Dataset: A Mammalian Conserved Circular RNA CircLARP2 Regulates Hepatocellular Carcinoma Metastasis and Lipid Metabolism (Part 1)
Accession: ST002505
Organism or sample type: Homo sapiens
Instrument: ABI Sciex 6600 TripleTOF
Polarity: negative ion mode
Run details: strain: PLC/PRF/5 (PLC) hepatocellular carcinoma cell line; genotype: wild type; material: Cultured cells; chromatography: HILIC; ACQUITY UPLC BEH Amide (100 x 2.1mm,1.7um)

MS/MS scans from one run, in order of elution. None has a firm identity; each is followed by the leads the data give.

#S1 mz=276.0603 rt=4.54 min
  59.0165/112
  71.0133/91 "C3H3O2-"
  71.0500/460 "C4H7O-"
  73.0333/39
  88.0404/999 "C3H6NO2-"
  98.0574/53 "C3H9NNaO-"
  99.0464/377 "C5H7O2-"
  116.0335/26
  116.0714/66 "C5H10NO2-"
  146.0824/916 "C6H12NO3-"
Annotation: Best ion formula, uncertain: C9H16ClNNaO5-. This ion alone may not settle the call. Estimated probability 0.80.

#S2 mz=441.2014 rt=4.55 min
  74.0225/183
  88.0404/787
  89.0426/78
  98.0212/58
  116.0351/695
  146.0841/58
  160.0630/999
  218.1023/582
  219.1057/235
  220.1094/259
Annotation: By mass alone: 116.0351 C4H6NO3-, 88.0404 C3H6NO2-. No formula scored well. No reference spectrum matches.

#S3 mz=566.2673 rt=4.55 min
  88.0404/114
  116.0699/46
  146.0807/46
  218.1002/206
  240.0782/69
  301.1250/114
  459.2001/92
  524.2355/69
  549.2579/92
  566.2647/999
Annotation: By mass alone: 146.0807 C6H12NO3-, 88.0404 C3H6NO2-. No formula scored well. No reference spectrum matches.

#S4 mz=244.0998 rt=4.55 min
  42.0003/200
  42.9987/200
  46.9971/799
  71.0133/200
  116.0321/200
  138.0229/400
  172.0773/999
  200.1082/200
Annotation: Best ion formula, uncertain: C14H14NO3-. A better scan would help confirm this. Much of the strong signal is not assigned to this ion.

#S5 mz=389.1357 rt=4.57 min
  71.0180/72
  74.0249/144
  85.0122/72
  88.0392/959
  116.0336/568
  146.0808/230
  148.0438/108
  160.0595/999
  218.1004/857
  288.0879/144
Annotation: By mass alone: 146.0808 C6H12NO3-, 88.0392 C3H6NO2-, 74.0249 C2H4NO2-. No formula scored well. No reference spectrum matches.

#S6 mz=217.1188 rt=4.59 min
  58.0329/68
  59.0144/999 "C2H3O2-"
  74.0225/113
  125.0712/90 "C6H9N2O- (C3H8O3 lost)"
  129.1009/68
  130.0878/170 "C6H12NO2- (C3H5NO2 lost)"
  155.0805/68
  155.1172/68
  156.9831/113
  173.0095/68
Annotation: Likely formula C9H18N2O4 ([M-H]-, ion C9H17N2O4-). Estimated probability 0.84. The spectrum may be mixed.

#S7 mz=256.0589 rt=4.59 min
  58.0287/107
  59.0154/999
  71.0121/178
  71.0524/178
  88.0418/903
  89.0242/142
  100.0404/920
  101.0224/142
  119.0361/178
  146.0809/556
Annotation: Best ion formula, uncertain: C8H15ClNO6-. A better scan would help confirm this.

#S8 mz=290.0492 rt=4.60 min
  46.9981/999
  59.0144/333 "C2H3O2-"
  148.0354/333
  148.0491/999
Annotation: Best ion formula, uncertain: C8H11F3NO7-. This ion alone may not settle the call. Estimated probability 0.77.

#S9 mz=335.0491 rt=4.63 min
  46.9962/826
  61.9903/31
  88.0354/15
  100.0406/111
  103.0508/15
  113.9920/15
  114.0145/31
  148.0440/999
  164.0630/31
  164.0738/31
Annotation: By mass alone: 100.0406 C4H6NO2-. Candidate ion formulas, none certain: C10H15N4O5S2- 0.19. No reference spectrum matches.

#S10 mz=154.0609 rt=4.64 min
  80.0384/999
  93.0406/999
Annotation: Ion formula C6H8N3O2-; adduct and structure open. A better scan would help confirm this. Estimated probability 0.98.

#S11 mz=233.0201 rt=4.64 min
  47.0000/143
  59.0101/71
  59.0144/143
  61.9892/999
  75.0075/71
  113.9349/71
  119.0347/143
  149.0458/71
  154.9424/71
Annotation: By mass alone: 75.0075 C2H3O3-, 59.0144 C2H3O2-. No formula scored well. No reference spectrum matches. The spectrum may be mixed.

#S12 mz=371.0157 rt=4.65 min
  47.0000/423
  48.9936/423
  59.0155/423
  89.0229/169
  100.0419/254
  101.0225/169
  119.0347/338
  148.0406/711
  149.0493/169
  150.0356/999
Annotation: By mass alone: 89.0229 C3H5O3-. No formula scored well. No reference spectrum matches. The spectrum may be mixed.

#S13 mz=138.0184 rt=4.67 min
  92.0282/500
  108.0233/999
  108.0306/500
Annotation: Best ion formula, uncertain: C6H4NO3-. Much of the strong signal is not assigned to this ion.

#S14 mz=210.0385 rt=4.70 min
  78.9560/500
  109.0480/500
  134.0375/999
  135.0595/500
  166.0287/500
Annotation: Best ion formula, uncertain: C7H9NNaO5-. This ion alone may not settle the call. Much of the strong signal is not assigned to this ion.

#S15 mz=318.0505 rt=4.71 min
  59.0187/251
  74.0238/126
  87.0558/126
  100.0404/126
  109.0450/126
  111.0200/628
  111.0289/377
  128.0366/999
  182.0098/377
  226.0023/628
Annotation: By mass alone: 100.0404 C4H6NO2-, 87.0558 C3H7N2O-, 74.0238 C2H4NO2-. Candidate ion formulas, none certain: C9H12N5O6S- 0.42. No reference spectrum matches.

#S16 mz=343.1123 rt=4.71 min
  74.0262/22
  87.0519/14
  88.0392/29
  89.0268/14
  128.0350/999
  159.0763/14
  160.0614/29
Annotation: By mass alone: 128.0350 C5H6NO3-. Candidate ion formulas, none certain: C14H19N2O8- 0.20. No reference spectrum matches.

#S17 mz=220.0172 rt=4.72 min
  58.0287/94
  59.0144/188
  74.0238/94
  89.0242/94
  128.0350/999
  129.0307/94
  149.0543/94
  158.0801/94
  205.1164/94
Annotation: No formula scored well. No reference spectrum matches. The spectrum may be mixed.

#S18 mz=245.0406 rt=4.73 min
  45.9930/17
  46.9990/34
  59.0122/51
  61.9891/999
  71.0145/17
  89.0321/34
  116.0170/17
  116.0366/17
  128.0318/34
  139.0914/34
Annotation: Best ion formula, uncertain: C6H14O8P-. This ion alone may not settle the call. Much of the strong signal is not assigned to this ion.

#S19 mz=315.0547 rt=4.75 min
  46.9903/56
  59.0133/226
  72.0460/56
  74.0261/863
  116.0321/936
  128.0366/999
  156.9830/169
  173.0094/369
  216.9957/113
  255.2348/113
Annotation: By mass alone: 74.0261 C2H4NO2-, 72.0460 C3H6NO-, 59.0133 C2H3O2-. No formula scored well. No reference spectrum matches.

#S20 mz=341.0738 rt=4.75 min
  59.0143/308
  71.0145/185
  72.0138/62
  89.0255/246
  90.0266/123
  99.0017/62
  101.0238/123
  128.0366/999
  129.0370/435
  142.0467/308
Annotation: By mass alone: 71.0145 C3H3O2-, 59.0143 C2H3O2-. Candidate ion formulas, none certain: C13H17N4O3S2- 0.38. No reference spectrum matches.

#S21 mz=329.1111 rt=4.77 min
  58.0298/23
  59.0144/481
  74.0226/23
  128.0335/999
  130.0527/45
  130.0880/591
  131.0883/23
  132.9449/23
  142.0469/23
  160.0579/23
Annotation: By mass alone: 59.0144 C2H3O2-. Candidate ion formulas, none certain: C12H17N4O7- 0.09. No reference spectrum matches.

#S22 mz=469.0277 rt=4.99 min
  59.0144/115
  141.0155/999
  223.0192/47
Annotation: Probably not a sample metabolite as such: salt cluster ion, C12H18O12Na5-. Estimated probability 0.92.

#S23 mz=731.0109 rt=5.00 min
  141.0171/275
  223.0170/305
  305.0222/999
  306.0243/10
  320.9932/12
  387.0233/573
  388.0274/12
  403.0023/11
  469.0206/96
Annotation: Probably not a sample metabolite as such: salt cluster ion, C16H27O20PNa7-. Estimated probability 0.66.

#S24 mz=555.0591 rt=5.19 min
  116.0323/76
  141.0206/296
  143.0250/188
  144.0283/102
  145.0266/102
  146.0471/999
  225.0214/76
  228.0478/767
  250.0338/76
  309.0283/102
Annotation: No formula scored well. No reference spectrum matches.

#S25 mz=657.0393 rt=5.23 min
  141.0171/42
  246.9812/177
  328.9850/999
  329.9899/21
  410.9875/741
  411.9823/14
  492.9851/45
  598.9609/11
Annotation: Likely inorganic or metal-containing ion. Estimated probability 0.80.

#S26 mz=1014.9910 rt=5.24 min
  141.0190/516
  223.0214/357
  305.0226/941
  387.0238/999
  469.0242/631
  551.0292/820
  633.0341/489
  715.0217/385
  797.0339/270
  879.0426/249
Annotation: No formula scored well. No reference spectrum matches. The spectrum may be mixed.

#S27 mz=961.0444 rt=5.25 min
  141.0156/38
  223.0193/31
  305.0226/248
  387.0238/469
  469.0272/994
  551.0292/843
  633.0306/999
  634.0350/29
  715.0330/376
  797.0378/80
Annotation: Probably not a sample metabolite as such: salt cluster ion, C24H36O24Na11-. Estimated probability 0.71.

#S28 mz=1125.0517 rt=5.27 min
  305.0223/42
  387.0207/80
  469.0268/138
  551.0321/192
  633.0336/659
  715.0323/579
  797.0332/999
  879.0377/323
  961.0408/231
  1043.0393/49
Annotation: Probably not a sample metabolite as such: salt cluster ion, C28H42O28Na13-. Estimated probability 0.58.

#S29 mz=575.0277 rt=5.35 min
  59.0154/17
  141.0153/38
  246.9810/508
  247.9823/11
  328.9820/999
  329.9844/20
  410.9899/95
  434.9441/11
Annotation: Likely inorganic or metal-containing ion. Estimated probability 0.80.

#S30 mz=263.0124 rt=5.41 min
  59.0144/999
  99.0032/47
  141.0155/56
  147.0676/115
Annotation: Probably not a sample metabolite as such: salt cluster ion, C6H10O7Na3-. Estimated probability 0.97.

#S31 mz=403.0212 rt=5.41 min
  59.0144/400 "C2H3O2-"
  141.0188/999 "C6H5O4-"
  157.1205/14
  239.1303/12
Annotation: Best ion formula, uncertain: C19H12ClO8-. Estimated probability 0.54.
Possible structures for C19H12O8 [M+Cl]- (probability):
  Diacerein, CC(=O)Oc1cccc2c1C(=O)c1c(OC(C)=O)cc(C(=O)O)cc1C2=O (0.30)
  something else (0.70)

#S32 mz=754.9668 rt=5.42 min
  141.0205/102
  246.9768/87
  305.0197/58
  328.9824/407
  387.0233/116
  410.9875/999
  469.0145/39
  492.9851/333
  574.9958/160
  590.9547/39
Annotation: Candidate ion formulas, none certain: C27H17O22P2- 0.34. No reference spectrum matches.

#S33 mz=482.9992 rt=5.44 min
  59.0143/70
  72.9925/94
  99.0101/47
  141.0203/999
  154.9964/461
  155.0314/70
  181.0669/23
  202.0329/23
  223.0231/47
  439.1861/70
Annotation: By mass alone: 72.9925 C2HO3-, 59.0143 C2H3O2-. No formula scored well. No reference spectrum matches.

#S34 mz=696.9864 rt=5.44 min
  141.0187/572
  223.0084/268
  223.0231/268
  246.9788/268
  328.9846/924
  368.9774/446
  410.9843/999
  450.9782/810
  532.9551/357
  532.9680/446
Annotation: Likely inorganic or metal-containing ion. Estimated probability 0.65.
